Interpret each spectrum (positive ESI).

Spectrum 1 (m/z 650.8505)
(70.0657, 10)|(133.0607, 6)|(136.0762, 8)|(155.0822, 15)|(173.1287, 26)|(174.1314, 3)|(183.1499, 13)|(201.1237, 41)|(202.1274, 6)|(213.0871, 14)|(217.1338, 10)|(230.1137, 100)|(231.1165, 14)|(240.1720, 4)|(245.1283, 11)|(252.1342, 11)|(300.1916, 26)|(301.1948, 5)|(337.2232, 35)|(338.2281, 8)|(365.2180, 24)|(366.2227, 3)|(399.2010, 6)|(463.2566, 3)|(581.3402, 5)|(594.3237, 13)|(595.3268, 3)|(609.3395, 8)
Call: Fragments with one fitting formula: 173.1287 C8H17N2O2+, 155.0822 C7H11N2O2+, 136.0762 C8H10NO+, 70.0657 C4H8N+. RT = 286 s

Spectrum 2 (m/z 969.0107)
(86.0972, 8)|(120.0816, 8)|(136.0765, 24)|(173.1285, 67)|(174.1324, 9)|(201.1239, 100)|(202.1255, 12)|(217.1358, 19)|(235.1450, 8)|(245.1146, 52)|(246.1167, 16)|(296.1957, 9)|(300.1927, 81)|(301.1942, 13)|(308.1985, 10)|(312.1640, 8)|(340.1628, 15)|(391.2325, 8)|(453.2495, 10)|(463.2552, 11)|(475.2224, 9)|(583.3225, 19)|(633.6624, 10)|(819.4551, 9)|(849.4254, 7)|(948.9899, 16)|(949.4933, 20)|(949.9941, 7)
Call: Fragments with one fitting formula: 173.1285 C8H17N2O2+, 136.0765 C8H10NO+. Often a marker: 136.0765 (tyrosine immonium); isomers are possible. RT = 319 s

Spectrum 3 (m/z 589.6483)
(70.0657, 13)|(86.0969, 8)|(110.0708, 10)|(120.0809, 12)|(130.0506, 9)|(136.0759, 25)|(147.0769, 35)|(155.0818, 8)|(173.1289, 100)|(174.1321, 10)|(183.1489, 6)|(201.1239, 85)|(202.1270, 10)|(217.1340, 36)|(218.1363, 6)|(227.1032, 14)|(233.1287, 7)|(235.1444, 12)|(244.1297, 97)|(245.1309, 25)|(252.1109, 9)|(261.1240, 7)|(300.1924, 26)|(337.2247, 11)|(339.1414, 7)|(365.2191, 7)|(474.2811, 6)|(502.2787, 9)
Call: Fragments with one fitting formula: 173.1289 C8H17N2O2+, 155.0818 C7H11N2O2+, 147.0769 C5H11N2O3+, 136.0759 C8H10NO+, 130.0506 C5H8NO3+, 120.0809 C8H10N+, 86.0969 C5H12N+, 70.0657 C4H8N+. Often a marker: 136.0759 (tyrosine immonium); isomers are possible. RT = 272 s

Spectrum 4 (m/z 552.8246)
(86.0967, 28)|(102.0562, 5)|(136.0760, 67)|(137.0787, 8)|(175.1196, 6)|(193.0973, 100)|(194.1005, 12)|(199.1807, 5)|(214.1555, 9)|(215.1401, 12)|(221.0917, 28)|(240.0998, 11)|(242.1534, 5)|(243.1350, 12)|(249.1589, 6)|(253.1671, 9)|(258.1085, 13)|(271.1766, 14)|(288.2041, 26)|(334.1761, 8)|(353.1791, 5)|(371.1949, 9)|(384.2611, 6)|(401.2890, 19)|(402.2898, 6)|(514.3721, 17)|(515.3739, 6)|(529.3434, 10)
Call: Fragments with one fitting formula: 136.0760 C8H10NO+, 86.0967 C5H12N+. Often a marker: 136.0760 (tyrosine immonium); isomers are possible. RT = 296 s

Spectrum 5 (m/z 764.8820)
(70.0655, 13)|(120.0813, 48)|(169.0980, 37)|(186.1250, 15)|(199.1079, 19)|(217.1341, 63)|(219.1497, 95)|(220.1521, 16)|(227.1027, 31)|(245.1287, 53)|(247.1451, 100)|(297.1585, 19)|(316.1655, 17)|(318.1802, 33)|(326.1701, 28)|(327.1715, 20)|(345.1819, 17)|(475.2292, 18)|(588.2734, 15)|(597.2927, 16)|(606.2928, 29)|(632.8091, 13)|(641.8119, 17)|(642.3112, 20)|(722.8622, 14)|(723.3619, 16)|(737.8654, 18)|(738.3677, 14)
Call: Fragments with one fitting formula: 169.0980 C8H13N2O2+, 120.0813 C8H10N+, 70.0655 C4H8N+. Often a marker: 120.0813 (phenylalanine immonium); isomers are possible. RT = 278 s

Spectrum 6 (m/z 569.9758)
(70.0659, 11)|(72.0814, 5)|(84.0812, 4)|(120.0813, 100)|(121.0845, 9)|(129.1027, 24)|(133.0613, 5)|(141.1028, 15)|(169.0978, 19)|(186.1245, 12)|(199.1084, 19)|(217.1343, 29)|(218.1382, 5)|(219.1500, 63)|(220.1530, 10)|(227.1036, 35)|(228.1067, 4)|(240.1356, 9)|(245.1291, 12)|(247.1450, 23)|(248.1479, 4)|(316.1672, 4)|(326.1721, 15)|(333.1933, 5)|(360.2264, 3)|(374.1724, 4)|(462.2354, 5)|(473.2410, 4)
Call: Fragments with one fitting formula: 169.0978 C8H13N2O2+, 141.1028 C7H13N2O+, 129.1027 C6H13N2O+, 120.0813 C8H10N+. Often a marker: 120.0813 (phenylalanine immonium); isomers are possible. RT = 270 s

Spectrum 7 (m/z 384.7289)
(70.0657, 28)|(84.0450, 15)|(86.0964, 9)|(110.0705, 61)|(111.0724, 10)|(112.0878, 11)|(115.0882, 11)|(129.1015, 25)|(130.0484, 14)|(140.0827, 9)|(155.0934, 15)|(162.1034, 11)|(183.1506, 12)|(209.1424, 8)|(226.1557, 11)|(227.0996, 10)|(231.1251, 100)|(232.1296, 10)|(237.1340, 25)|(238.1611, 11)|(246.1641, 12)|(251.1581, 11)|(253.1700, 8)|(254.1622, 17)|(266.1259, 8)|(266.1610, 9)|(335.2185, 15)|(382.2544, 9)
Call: Fragments with one fitting formula: 155.0934 C6H11N4O+, 86.0964 C5H12N+, 84.0450 C4H6NO+, 70.0657 C4H8N+. Often a marker: 84.0450 (glutamate or glutamine fragment), 70.0657 (proline immonium); isomers are possible. RT = 273 s

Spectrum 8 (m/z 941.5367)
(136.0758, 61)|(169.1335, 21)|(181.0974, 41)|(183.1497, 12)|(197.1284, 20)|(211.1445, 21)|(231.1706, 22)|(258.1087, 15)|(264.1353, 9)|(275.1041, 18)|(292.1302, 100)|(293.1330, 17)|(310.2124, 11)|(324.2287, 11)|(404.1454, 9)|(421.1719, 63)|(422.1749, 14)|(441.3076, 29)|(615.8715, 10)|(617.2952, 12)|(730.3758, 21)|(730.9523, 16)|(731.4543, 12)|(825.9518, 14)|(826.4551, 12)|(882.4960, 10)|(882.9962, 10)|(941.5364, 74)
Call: Fragments with one fitting formula: 136.0758 C8H10NO+. Often a marker: 136.0758 (tyrosine immonium); isomers are possible. RT = 304 s

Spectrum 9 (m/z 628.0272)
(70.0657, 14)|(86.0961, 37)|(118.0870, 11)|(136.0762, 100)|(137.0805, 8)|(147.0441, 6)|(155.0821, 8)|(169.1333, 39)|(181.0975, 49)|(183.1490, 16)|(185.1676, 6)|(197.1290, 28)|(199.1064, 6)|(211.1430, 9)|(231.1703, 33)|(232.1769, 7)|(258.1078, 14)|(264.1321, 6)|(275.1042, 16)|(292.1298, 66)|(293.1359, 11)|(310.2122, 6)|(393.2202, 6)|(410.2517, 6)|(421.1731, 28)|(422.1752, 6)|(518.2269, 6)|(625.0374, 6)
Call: Fragments with one fitting formula: 155.0821 C7H11N2O2+, 136.0762 C8H10NO+, 118.0870 C5H12NO2+, 86.0961 C5H12N+, 70.0657 C4H8N+. Often a marker: 136.0762 (tyrosine immonium), 86.0961 (leucine or isoleucine immonium); isomers are possible. RT = 304 s

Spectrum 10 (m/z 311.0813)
(92.0497, 21) = C6H6N+ (piece *c1ccc(N)cc1)|(108.0446, 44) = C6H6NO+|(127.0505, 5) = C5H7N2O2+|(141.0535, 5)|(154.0614, 11) = C6H8N3O2+ (piece *Nc1cc(OC)nc(OC)n1)|(155.0687, 7)|(156.0114, 37) = C6H6NO2S+ (piece *S(=O)(=O)c1ccc(N)cc1)|(156.0769, 100) = C6H10N3O2+ (piece *Nc1cc(OC)nc(OC)n1)|(157.0796, 6)|(173.0585, 9)|(218.0228, 10) = C6H8N3O4S+ (piece *S(=O)(=O)Nc1cc(OC)nc(OC)n1)|(230.0805, 5)|(245.1033, 11) = C12H13N4O2+ (H2O2S lost)|(311.0811, 14) = C12H15N4O4S+ (precursor)
Call: Likely Sulfadimethoxine, COc1cc(NS(=O)(=O)c2ccc(N)cc2)nc(OC)n1 (C12H14N4O4S, [M+H]+). Class: Benzene and substituted derivatives. RT = 276 s.
Possible structures for C12H14N4O4S [M+H]+ (probability): Sulfadimethoxine, COc1cc(NS(=O)(=O)c2ccc(N)cc2)nc(OC)n1 (0.79); sulphamoprine, COc1cc(OC)nc(NS(=O)(=O)c2ccc(N)cc2)n1 (0.09); Sulfadoxine, COc1ncnc(NS(=O)(=O)c2ccc(N)cc2)c1OC (0.05); something else (0.07)

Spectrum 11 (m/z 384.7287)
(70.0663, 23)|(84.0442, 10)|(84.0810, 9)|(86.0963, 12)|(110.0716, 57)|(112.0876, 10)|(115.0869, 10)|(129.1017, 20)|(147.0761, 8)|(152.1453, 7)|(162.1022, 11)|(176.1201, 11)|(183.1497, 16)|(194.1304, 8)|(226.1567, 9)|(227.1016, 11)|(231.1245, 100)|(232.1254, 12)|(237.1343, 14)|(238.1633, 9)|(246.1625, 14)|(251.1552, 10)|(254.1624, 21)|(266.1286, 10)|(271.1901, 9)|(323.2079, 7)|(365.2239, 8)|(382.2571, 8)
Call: Fragments with one fitting formula: 115.0869 C5H11N2O+, 112.0876 C5H10N3+, 110.0716 C5H8N3+, 86.0963 C5H12N+, 84.0810 C5H10N+, 84.0442 C4H6NO+. Often a marker: 110.0716 (histidine immonium); isomers are possible. RT = 310 s

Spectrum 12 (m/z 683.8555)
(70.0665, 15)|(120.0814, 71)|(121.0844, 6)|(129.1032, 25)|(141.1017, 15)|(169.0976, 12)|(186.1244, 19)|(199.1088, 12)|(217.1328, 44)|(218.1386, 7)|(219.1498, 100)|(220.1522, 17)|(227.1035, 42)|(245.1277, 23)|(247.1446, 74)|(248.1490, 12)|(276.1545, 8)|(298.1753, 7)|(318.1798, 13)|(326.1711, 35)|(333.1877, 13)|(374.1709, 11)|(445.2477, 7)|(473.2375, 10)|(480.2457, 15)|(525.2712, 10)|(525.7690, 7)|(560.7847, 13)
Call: Fragments with one fitting formula: 169.0976 C8H13N2O2+, 120.0814 C8H10N+. Often a marker: 120.0814 (phenylalanine immonium); isomers are possible. RT = 283 s

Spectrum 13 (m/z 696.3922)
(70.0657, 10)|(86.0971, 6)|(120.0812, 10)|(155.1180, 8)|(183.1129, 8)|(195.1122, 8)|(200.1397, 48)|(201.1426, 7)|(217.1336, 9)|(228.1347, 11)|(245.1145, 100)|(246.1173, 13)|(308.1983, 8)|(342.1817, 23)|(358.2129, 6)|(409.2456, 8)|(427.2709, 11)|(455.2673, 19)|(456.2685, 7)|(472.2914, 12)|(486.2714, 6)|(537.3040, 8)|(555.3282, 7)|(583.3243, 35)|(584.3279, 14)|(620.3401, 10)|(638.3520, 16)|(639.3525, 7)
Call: Fragments with one fitting formula: 155.1180 C8H15N2O+, 120.0812 C8H10N+, 86.0971 C5H12N+, 70.0657 C4H8N+. RT = 308 s

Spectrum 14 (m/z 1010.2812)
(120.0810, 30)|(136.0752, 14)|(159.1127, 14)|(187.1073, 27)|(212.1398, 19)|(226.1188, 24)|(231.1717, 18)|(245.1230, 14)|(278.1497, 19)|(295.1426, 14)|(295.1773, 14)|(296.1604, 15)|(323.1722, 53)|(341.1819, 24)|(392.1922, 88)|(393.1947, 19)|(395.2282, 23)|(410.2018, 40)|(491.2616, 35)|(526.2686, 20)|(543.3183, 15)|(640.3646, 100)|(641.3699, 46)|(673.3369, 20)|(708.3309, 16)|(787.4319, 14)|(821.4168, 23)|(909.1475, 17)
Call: Fragments with one fitting formula: 120.0810 C8H10N+. Often a marker: 120.0810 (phenylalanine immonium); isomers are possible. RT = 325 s

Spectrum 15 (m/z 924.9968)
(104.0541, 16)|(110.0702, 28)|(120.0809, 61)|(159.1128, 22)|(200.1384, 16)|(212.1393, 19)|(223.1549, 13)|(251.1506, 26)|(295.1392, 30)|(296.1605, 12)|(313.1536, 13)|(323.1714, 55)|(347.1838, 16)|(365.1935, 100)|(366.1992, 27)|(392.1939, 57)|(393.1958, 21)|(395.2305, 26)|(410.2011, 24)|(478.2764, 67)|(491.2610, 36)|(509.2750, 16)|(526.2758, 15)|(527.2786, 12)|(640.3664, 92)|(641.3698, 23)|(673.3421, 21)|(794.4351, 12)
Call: Fragments with one fitting formula: 159.1128 C7H15N2O2+, 120.0809 C8H10N+. Often a marker: 120.0809 (phenylalanine immonium); isomers are possible. RT = 334 s

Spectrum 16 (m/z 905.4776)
(199.1091, 7) = C9H15N2O3+|(217.1342, 21) = C13H17N2O+|(227.1032, 43) = C10H15N2O4+|(228.1040, 5)|(245.1286, 18) = C14H17N2O2+|(265.1555, 11) = C14H21N2O3+|(268.1668, 14) = C13H22N3O3+|(326.1718, 42)|(327.1757, 8)|(387.2391, 7)|(415.2356, 7)|(471.2253, 14)|(472.2268, 4)|(473.2401, 6)|(491.2500, 100)|(492.2543, 26)|(493.2585, 4)|(570.2935, 15)|(571.2948, 5)|(638.3205, 5) = C33H44N5O8+|(641.3282, 7)|(735.3702, 65)|(736.3757, 29)|(737.3754, 8)|(740.4000, 14)|(741.4006, 5)|(806.4113, 4) = C41H56N7O10+ (C5H9NO lost)|(905.4785, 37) = C46H65N8O11+ (precursor)
Call: [M+H]+ of C46H64N8O11; probably CC(NC(=O)C(N)C(C)C)C(=O)N1CCCC1C(=O)NC(Cc1ccccc1)C(=O)N1CCCC1C(=O)NC(CCC(=O)O)C(=O)NC(C(=O)NC(Cc1ccccc1)C(=O)O)C(C)C or a near isomer. Class: Carboxylic acids and derivatives. RT = 288 s.
Possible structures for C46H64N8O11 [M+H]+ (probability): CC(NC(=O)C(N)C(C)C)C(=O)N1CCCC1C(=O)NC(Cc1ccccc1)C(=O)N1CCCC1C(=O)NC(CCC(=O)O)C(=O)NC(C(=O)NC(Cc1ccccc1)C(=O)O)C(C)C (0.78); something else (0.22)

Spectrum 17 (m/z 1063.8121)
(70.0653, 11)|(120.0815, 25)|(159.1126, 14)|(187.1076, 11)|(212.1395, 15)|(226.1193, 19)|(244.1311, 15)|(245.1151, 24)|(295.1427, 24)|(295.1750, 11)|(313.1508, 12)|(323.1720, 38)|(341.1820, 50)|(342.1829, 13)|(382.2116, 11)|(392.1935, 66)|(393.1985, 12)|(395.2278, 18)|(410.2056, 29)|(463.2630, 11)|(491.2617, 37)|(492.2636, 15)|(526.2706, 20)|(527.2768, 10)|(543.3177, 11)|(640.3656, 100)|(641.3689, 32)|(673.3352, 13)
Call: Fragments with one fitting formula: 120.0815 C8H10N+, 70.0653 C4H8N+. Often a marker: 120.0815 (phenylalanine immonium); isomers are possible. RT = 325 s

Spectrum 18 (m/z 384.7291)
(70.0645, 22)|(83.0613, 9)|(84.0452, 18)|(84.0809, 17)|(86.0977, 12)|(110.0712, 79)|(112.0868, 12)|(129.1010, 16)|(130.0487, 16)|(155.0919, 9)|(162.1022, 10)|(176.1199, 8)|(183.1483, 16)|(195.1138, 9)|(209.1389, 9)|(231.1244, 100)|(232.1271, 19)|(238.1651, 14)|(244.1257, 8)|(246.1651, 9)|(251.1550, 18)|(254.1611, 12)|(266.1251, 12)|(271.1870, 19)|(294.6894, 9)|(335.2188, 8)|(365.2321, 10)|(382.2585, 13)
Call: Fragments with one fitting formula: 112.0868 C5H10N3+, 110.0712 C5H8N3+, 84.0809 C5H10N+. Often a marker: 110.0712 (histidine immonium), 84.0809 (lysine or pipecolate immonium); isomers are possible. RT = 277 s

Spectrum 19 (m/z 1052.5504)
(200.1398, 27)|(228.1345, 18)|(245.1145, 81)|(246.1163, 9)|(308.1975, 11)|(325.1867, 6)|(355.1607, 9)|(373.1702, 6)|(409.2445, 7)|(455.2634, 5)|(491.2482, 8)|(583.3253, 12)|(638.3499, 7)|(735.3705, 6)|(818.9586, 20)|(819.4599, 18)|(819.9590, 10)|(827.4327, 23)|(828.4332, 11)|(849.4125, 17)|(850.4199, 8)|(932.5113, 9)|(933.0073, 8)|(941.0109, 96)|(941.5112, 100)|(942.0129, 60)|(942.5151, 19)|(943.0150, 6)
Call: Ion formula C55H74N9O12+; adduct and structure open. A better scan would help confirm this. RT = 309 s

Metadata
Source given for the study: food metagenome
Mass spectrometer: maXis
Preparation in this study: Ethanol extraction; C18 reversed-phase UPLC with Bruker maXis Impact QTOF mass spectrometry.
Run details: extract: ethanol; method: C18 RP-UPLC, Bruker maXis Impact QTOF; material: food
Title: ONR - Human Diet - QTOF
